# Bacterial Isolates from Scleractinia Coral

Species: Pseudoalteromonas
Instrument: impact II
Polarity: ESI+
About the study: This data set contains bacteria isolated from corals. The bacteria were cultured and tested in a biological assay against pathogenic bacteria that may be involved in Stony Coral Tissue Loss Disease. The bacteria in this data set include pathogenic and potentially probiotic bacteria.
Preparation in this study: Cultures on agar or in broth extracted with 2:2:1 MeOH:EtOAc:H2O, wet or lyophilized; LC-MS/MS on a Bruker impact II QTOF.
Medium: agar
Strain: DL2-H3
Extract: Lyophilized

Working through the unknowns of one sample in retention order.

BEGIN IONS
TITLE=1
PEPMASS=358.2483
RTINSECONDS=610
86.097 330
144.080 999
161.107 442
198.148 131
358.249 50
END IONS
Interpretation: Ion C21H32N3O2+, likely [M+H]+ of C21H31N3O2; structure open.
Annotated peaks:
- 358.249 = C21H32N3O2+ (precursor)
- 198.148 = C11H20NO2+
- 161.107 = C10H13N2+
- 144.080 = C10H10N+
- 86.097 = C5H12N+

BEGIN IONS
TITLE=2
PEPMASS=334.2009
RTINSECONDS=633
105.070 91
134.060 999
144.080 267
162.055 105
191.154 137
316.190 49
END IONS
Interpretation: Tentatively Thalabetaotalic acid A, CCCCCCCCCC(=O)NC(=Cc1ccc(O)cc1)C(=O)O (C19H27NO4, [M+H]+). Likely class: Carboxylic acids and derivatives.
Ranked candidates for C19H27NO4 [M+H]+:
- 59% Thalabetaotalic acid A, CCCCCCCCCC(=O)NC(=Cc1ccc(O)cc1)C(=O)O
- 5% Thalabetaotalic acid B, CC(C)CCCCCCC(=O)NC(=Cc1ccc(O)cc1)C(=O)O
- 36% something else
Annotated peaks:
- 316.190 = C19H26NO3+ (loss of H2O)
- 162.055 = C9H8NO2+
- 144.080 = C10H10N+
- 134.060 = C8H8NO+
- 105.070 = C8H9+

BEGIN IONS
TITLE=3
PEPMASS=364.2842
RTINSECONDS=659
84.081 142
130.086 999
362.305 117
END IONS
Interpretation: Ion formula C22H38NO3+; adduct and structure open.
Annotated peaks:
- 130.086 = C6H12NO2+
- 84.081 = C5H10N+

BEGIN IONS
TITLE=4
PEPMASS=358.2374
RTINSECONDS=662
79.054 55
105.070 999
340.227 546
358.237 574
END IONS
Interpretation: Ion C22H32NO3+, likely [M+H]+ of C22H31NO3; structure open.
Ranked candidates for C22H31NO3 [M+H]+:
- 22% Songorine, C=C1C2CC3(C1O)C1CC4C5(C)CCC(O)C4(C1N(CC)C5)C3CC2=O
- 8% C=C1C2CC3(C1O)C1CC4C5(C)CCC6OC5N(CC)C1C64C3CC2O
- 70% something else
Annotated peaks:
- 358.237 = C22H32NO3+ (precursor)
- 340.227 = C22H30NO2+ (loss of H2O)
- 105.070 = C8H9+
- 79.054 = C6H7+

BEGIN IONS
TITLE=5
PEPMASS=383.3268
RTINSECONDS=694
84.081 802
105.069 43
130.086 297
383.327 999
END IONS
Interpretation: Ion C22H43N2O3+, likely [M+H]+ of C22H42N2O3; structure open. Likely class: Carboxylic acids and derivatives.
Annotated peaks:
- 383.327 = C22H43N2O3+ (precursor)
- 130.086 = C6H12NO2+
- 105.069 = C8H9+
- 84.081 = C5H10N+

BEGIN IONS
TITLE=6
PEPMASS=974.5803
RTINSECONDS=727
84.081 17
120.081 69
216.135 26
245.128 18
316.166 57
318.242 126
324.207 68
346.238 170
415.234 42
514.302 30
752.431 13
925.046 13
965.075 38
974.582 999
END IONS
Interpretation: Small ions: 120.081 C8H10N+, 84.081 C5H10N+. Possible markers: 120.081 (phenylalanine immonium).

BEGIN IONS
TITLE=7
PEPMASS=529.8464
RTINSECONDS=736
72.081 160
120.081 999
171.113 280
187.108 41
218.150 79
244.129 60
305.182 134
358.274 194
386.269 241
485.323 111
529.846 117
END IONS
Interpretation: Small ions: 120.081 C8H10N+, 72.081 C4H10N+. Possible markers: 120.081 (phenylalanine immonium).

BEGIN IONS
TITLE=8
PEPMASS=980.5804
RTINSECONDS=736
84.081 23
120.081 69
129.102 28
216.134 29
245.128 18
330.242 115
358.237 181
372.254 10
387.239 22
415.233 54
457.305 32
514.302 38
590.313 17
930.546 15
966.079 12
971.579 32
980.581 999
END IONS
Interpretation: Small ions: 120.081 C8H10N+, 84.081 C5H10N+. Possible markers: 120.081 (phenylalanine immonium).
